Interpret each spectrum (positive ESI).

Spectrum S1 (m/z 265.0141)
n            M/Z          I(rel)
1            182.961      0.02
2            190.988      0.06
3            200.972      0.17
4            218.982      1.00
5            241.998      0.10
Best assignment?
Likely metal adduct ion. Confidence 0.66. It comes off at 0.6 min.

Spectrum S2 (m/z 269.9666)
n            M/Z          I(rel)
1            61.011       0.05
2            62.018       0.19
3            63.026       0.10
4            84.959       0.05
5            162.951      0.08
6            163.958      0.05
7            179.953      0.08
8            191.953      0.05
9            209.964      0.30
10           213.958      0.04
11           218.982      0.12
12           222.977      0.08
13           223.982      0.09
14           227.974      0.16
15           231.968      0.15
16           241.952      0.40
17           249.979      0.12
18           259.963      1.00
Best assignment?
Likely inorganic or metal-containing ion. Confidence 0.80. It comes off at 0.6 min.

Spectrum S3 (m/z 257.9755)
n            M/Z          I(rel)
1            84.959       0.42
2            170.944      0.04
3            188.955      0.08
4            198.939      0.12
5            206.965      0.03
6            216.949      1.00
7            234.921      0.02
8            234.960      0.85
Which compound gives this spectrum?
Likely inorganic or metal-containing ion. Confidence 0.80. It comes off at 0.6 min.

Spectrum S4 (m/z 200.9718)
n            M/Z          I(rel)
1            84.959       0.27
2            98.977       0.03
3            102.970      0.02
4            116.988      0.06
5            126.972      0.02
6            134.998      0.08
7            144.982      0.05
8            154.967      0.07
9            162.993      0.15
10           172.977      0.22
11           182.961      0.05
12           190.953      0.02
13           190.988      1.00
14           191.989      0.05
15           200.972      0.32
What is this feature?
Probably not a sample metabolite as such: calcium adduct ion, CaC8H3NO3+. Confidence 0.93. It comes off at 0.6 min.

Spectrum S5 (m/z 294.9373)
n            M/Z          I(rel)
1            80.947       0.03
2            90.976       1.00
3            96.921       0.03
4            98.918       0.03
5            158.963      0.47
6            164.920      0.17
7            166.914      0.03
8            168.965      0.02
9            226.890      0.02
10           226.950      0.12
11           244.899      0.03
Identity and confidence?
Likely inorganic or metal-containing ion. Confidence 0.80. It comes off at 0.6 min.

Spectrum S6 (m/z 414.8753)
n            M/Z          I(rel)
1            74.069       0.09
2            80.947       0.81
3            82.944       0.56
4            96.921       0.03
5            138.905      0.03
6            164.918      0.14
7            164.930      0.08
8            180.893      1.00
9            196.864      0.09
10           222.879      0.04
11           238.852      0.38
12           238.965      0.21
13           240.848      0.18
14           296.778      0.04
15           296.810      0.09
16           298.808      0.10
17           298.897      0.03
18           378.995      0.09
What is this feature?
Likely inorganic or metal-containing ion. Confidence 0.80. It comes off at 0.6 min.

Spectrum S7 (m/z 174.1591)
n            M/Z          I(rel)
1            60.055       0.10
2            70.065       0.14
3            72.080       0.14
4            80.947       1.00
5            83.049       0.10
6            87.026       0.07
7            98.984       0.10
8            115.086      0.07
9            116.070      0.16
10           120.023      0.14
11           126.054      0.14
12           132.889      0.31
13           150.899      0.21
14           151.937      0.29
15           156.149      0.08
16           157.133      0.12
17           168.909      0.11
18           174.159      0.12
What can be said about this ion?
Tentative composition C8H20N3O+. Much of the strong signal is not assigned to this ion. It comes off at 0.6 min.

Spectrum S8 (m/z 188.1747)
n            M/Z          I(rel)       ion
1            58.065       0.09         C3H8N+
2            60.081       0.30         C3H10N+
3            69.064       0.18
4            70.065       0.20         C4H8N+
5            72.080       0.65         C4H10N+
6            80.947       0.09
7            82.944       0.30
8            84.044       0.16         C4H6NO+
9            84.080       0.07         C5H10N+
10           85.028       0.58
11           100.075      0.49         C5H10NO+
12           112.039      0.09
13           114.090      0.28         C6H12NO+
14           129.065      0.88
15           130.085      0.18
16           170.062      0.08
17           171.148      0.69         C9H19N2O+
18           188.175      1.00         C9H22N3O+ (precursor)
Identity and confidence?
Ion C9H22N3O+, likely [M+H]+ of C9H21N3O; structure open. Confidence 0.99. It comes off at 0.6 min.
Possible structures for C9H21N3O [M+H]+ (probability): N1-Acetylspermidine, CC(=O)NCCCNCCCCN: 17% | N8-Acetylspermidine, CC(=O)NCCCCNCCCN: 7% | something else: 76%

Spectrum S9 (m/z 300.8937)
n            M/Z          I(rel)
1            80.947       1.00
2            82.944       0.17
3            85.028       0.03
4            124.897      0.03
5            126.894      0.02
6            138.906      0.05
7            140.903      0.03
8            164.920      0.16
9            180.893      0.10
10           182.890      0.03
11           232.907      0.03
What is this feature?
Likely inorganic or metal-containing ion. Confidence 0.80. It comes off at 0.6 min.

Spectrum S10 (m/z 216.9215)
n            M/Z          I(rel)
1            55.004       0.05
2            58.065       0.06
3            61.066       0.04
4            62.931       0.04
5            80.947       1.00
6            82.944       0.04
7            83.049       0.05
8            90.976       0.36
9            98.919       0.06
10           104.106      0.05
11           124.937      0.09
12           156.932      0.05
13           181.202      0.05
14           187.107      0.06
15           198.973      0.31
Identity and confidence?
Likely inorganic or metal-containing ion. Confidence 0.80. It comes off at 0.6 min.

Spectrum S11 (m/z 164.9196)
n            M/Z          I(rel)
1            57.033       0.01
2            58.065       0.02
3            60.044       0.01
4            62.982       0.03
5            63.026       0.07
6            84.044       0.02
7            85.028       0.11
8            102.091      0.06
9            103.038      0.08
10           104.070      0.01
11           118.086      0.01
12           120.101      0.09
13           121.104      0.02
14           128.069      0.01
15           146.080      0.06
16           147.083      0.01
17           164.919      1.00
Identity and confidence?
No annotation. It comes off at 0.6 min.

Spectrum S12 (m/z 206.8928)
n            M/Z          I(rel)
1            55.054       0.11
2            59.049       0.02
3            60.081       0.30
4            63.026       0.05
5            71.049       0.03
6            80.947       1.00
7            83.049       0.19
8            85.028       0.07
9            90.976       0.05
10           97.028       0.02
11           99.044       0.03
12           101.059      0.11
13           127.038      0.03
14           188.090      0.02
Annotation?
Probably not a sample metabolite as such: salt cluster ion, CHO2Cl2Na4+. Confidence 0.92. It comes off at 0.6 min.

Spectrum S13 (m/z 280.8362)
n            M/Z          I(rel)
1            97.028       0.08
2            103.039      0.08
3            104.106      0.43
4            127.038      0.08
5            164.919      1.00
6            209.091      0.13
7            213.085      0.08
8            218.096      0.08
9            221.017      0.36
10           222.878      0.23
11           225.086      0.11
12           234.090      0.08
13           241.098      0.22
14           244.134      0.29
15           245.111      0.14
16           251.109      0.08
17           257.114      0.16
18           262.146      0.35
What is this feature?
No annotation. It comes off at 0.6 min.

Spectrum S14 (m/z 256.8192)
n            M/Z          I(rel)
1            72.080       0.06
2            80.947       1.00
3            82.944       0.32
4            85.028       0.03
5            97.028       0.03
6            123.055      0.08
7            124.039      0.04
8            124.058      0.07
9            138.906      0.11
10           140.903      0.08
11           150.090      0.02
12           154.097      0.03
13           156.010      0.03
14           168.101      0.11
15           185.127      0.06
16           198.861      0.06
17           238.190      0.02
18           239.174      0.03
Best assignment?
Likely inorganic or metal-containing ion. Confidence 0.80. It comes off at 0.7 min.

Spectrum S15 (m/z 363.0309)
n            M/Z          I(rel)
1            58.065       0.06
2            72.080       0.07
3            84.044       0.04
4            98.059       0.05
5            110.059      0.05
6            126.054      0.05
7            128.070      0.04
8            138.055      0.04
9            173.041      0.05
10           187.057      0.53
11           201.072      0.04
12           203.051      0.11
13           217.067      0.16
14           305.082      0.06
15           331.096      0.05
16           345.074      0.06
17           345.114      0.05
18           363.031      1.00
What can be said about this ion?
Tentative formulas, best first: C14H17Cl2N2O3S+ 0.24. Small ions: 138.055 C7H8NO2+, 128.070 C6H10NO2+, 126.054 C6H8NO2+, 110.059 C6H8NO+, 98.059 C5H8NO+, 84.044 C4H6NO+, 72.080 C4H10N+, 58.065 C3H8N+. It comes off at 0.7 min.

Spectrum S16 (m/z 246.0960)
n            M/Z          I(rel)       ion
1            72.080       0.04         C4H10N+
2            116.070      0.05         C5H10NO2+
3            122.059      0.04         C7H8NO+
4            136.075      0.04         C8H10NO+
5            138.054      0.04         C7H8NO2+
6            146.080      0.07         C6H12NO3+
7            152.070      0.14         C8H10NO2+
8            154.085      0.06         C8H12NO2+
9            168.065      0.06         C8H10NO3+
10           172.060      0.04         C7H10NO4+
11           182.080      0.09         C9H12NO3+
12           187.102      0.05
13           198.075      0.06         C9H12NO4+
14           200.091      0.27         C9H14NO4+
15           210.075      0.10         C10H12NO4+
16           228.084      0.05
17           231.091      0.05
18           246.095      1.00         C10H16NO6+ (precursor)
What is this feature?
[M+H]+ of C10H15NO6; best candidate, uncertain: Mycosporine glycine, COC1=C(NCC(=O)O)CC(O)(CO)CC1=O. Confidence 0.51. It comes off at 0.7 min.
Possible structures for C10H15NO6 [M+H]+ (probability): Mycosporine glycine, COC1=C(NCC(=O)O)CC(O)(CO)CC1=O: 51% | something else: 49%

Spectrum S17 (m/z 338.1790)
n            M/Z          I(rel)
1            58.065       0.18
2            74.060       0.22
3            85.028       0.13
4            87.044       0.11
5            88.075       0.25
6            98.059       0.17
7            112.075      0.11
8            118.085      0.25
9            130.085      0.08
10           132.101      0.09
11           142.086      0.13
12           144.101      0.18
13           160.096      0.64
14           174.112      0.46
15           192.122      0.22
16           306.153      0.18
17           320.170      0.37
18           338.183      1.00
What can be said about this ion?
Mass differences fit H2O to 320.170, CH4O to 306.153, C6H10O4 to 192.122. Small ions: 174.112 C8H16NO3+, 160.096 C7H14NO3+, 144.101 C7H14NO2+, 142.086 C7H12NO2+, 132.101 C6H14NO2+, 130.085 C6H12NO2+, 118.085 C5H12NO2+, 112.075 C6H10NO+, 98.059 C5H8NO+, 88.075 C4H10NO+, 87.044 C4H7O2+, 85.028 C4H5O2+, 74.060 C3H8NO+, 58.065 C3H8N+. It comes off at 0.7 min.

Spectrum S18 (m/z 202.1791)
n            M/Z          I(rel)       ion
1            62.060       0.12         C2H8NO+
2            75.044       0.03         C3H7O2+
3            83.049       0.05         C5H7O+
4            84.044       0.06         C4H6NO+
5            85.064       0.03         C5H9O+
6            97.064       0.03         C6H9O+
7            98.059       0.04         C5H8NO+
8            99.043       0.10         C5H7O2+
9            102.091      0.36         C5H12NO+
10           110.059      0.03
11           111.043      0.05
12           124.075      0.03
13           125.059      0.04
14           128.070      0.09
15           140.070      0.03
16           142.085      0.07
17           184.096      0.04
18           202.179      1.00         C11H24NO2+ (precursor)
What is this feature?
Ion C11H24NO2+, likely [M+H]+ of C11H23NO2; structure open. Confidence 0.72. It comes off at 0.7 min.
Possible structures for C11H23NO2 [M+H]+ (probability): 4-Hydroxy-1-(2-hydroxyethyl)-2,2,6,6-tetramethylpiperidine, CC1(C)CC(O)CC(C)(C)N1CCO: 13% | something else: 87%

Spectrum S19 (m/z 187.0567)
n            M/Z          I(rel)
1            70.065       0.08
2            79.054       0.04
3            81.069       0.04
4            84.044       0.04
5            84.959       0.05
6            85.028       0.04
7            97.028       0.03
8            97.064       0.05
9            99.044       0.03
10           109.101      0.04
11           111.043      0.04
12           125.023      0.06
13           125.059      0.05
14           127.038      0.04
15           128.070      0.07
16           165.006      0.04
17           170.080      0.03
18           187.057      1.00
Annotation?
Small ions: 84.044 C4H6NO+. Often a marker: 84.044 (glutamate or glutamine fragment); isomers are possible. It comes off at 0.7 min.

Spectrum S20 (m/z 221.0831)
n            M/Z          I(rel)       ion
1            57.033       0.05         C3H5O+
2            71.049       0.03
3            85.028       0.04
4            87.044       0.17         C4H7O2+
5            90.976       0.04
6            97.028       0.03
7            99.044       0.09         C5H7O2+
8            101.023      0.37         C4H5O3+
9            111.044      0.04
10           117.054      0.07         C5H9O3+
11           119.033      0.20         C4H7O4+
12           123.080      0.05         C8H11O+
13           159.064      1.00         C7H11O4+
14           175.086      0.04
15           177.012      0.05
16           197.990      0.03
17           203.081      0.14
18           203.118      0.04
Annotation?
Ion C9H17O4S+, likely [M]+ of C9H17O4S; structure open. Confidence 0.77. It comes off at 0.7 min.
Possible structures for C9H17O4S [M]+ (probability): COC(=O)CC(=O)OCCC[S+](C)C (in silico): 12% | something else: 88%

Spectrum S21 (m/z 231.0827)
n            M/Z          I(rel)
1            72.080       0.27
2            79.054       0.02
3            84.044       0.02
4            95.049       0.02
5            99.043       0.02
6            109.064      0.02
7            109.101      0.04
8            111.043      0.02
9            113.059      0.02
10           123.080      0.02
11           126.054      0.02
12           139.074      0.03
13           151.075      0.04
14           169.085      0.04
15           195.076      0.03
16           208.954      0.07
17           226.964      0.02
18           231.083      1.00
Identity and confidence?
Tentative composition C8H16NaO6+. It comes off at 0.7 min.

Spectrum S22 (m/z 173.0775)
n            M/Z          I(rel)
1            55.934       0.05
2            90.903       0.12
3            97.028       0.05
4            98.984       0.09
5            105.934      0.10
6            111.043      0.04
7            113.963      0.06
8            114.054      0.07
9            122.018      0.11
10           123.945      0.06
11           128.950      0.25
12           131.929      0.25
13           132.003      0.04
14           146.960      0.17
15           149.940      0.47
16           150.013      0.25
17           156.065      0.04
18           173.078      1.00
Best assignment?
Tentative composition C6H14NaO4+. Much of the strong signal is not assigned to this ion. It comes off at 0.8 min.

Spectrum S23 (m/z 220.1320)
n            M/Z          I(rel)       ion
1            60.044       0.13         C2H6NO+
2            83.049       0.07         C5H7O+
3            85.028       0.11         C4H5O2+
4            90.976       0.03
5            99.044       0.05         C5H7O2+
6            101.023      0.05
7            110.060      0.05         C6H8NO+
8            111.043      0.14         C6H7O2+
9            126.054      0.07         C6H8NO2+
10           128.070      0.22         C6H10NO2+
11           129.054      0.05
12           142.086      0.05         C7H12NO2+
13           152.070      0.03         C8H10NO2+
14           159.064      0.11
15           170.080      0.20
16           188.091      0.10
17           202.106      0.06
18           220.132      1.00         C13H18NO2+ (precursor)
What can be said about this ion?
Tentative composition C13H18NO2+. Confidence 0.90. It comes off at 0.8 min.

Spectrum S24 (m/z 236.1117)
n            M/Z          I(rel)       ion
1            60.044       0.09         C2H6NO+
2            84.044       0.38         C4H6NO+
3            96.044       0.10         C5H6NO+
4            97.028       0.11         C5H5O2+
5            98.060       0.13         C5H8NO+
6            116.070      0.15         C5H10NO2+
7            126.054      0.95         C6H8NO2+
8            127.038      0.05         C6H7O3+
9            138.054      1.00         C7H8NO2+
10           140.070      0.05         C7H10NO2+
11           144.065      0.43         C6H10NO3+
12           158.080      0.06         C7H12NO3+
13           168.065      0.29         C8H10NO3+
14           186.075      0.31         C8H12NO4+
15           200.091      0.06         C9H14NO4+
16           204.086      0.31         C8H14NO5+
17           218.101      0.10         C9H16NO5+
18           236.109      0.06         C9H18NO6+ (precursor)
Annotation?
[M+H]+ of C9H17NO6; probably Methyl 2-acetamido-2-deoxy-glucopyranoside, COC1OC(CO)C(O)C(O)C1NC(C)=O or a near isomer. Confidence 0.82. It comes off at 0.9 min.
Possible structures for C9H17NO6 [M+H]+ (probability): Methyl 2-acetamido-2-deoxy-glucopyranoside, COC1OC(CO)C(O)C(O)C1NC(C)=O: 29% | COC1OC(CO)C(O)C(NC(C)=O)C1O: 4% | COC1OC(C(O)CO)C(O)C1NC(C)=O: 3% | something else: 64%

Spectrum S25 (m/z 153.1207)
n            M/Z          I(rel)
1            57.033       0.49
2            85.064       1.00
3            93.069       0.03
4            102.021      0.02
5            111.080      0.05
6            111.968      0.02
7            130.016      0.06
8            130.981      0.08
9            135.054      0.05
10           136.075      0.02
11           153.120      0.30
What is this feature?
No confident match or formula. It comes off at 0.9 min.

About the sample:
Listed for the study as a whole: environmental samples, Synechococcus
Mass spectrometer: Q Exactive Plus
Preparation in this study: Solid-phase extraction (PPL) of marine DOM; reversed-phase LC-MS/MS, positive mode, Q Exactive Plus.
Method: positive mode MS2, Q Exactive Plus
Material: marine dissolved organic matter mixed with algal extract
Project: DOM Inter-Laboratory-LCMS-2021-Lab030
Keywords: DOM, Interlab study
Accession: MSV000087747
